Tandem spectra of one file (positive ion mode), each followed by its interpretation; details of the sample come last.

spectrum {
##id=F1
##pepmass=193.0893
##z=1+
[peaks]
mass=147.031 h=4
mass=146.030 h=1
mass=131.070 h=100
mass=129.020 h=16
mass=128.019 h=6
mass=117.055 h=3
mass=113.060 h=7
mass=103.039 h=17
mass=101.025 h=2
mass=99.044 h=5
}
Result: Likely formula C8H17O3S ([M]+, ion C8H17O3S+). Retention 42 s.
Structure candidates for C8H17O3S [M]+, most likely first: COC(=O)CC(O)CC[S+](C)C (in silico), p=14%; other, p=86%
Peaks: m/z 99.044 C5H7O2+; m/z 103.039 C4H7O3+; m/z 113.060 C6H9O2+; m/z 131.070 C6H11O3+

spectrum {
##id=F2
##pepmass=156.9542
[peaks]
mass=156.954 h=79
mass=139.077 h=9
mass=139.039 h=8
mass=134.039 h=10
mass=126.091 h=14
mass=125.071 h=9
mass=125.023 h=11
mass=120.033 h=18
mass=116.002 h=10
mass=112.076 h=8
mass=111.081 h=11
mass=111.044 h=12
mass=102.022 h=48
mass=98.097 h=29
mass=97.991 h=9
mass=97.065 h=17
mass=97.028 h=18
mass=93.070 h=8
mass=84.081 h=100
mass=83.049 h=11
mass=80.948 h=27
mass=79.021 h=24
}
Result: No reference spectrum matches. No formula scored well. Retention 42 s.

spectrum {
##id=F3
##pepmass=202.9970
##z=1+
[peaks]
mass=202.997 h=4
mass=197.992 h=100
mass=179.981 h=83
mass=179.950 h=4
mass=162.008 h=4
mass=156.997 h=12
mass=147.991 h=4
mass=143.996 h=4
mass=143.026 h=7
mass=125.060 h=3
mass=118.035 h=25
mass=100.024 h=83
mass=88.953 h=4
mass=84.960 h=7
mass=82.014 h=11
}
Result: Reads as magnesium adduct ion (MgC4H7N2O4S+). Retention 47 s.

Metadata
Source given for the study: environmental samples
MS platform: Q Exactive
Material: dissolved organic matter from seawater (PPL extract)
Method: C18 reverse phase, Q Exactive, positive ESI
Extract: solid phase extraction (PPL), methanol
Title: Lab ETNP 2017 and 2018
MassIVE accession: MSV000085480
